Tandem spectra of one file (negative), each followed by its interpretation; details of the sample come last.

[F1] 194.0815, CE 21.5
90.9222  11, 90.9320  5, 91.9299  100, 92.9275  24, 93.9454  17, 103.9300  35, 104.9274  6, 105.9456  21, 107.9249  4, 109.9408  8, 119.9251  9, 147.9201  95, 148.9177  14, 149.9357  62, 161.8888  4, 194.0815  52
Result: Likely inorganic or metal-containing ion. Estimated probability 0.80. The spectrum may be mixed. Observed at 1539 s.

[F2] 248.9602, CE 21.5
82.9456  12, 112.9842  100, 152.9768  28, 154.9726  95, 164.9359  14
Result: Likely inorganic or metal-containing ion. Estimated probability 0.80. Observed at 1539 s.

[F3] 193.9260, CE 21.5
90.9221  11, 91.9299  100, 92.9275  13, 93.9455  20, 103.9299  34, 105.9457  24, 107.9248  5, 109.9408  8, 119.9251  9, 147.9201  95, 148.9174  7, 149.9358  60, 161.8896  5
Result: Likely inorganic or metal-containing ion. Estimated probability 0.80. Observed at 1540 s.

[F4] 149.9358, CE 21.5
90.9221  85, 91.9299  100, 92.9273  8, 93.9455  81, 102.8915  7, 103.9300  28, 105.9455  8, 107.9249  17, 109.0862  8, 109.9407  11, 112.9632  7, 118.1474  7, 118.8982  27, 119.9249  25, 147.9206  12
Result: Likely inorganic or metal-containing ion. Estimated probability 0.80. Observed at 1540 s.

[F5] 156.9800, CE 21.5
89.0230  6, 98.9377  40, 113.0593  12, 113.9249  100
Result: Likely inorganic or metal-containing ion. Estimated probability 0.80. Observed at 1540 s.

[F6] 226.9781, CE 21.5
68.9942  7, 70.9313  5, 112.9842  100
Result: Likely inorganic or metal-containing ion. A better scan would help confirm this. Estimated probability 0.78. Observed at 1540 s.

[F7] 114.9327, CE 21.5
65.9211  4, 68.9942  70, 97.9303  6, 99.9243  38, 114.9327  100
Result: Likely inorganic or metal-containing ion. A better scan would help confirm this. Estimated probability 0.78. The spectrum may be mixed. Observed at 1540 s.

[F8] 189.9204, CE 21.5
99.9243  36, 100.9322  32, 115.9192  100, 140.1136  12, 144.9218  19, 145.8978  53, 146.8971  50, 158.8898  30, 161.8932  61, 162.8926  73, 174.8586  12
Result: Likely inorganic or metal-containing ion. Estimated probability 0.80. Observed at 1540 s.

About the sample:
Source: Solanum lycopersicum
Acquired on: Thermo Q Exactive Plus Orbitrap
Preparation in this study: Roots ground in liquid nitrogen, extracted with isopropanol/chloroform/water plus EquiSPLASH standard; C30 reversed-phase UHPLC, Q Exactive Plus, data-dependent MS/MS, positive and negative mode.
Strain: Moneymaker
Method: C30 reversed phase, negative mode
Extract: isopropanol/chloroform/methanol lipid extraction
Material: roots
Treatment: control (no waterlogging)
Title: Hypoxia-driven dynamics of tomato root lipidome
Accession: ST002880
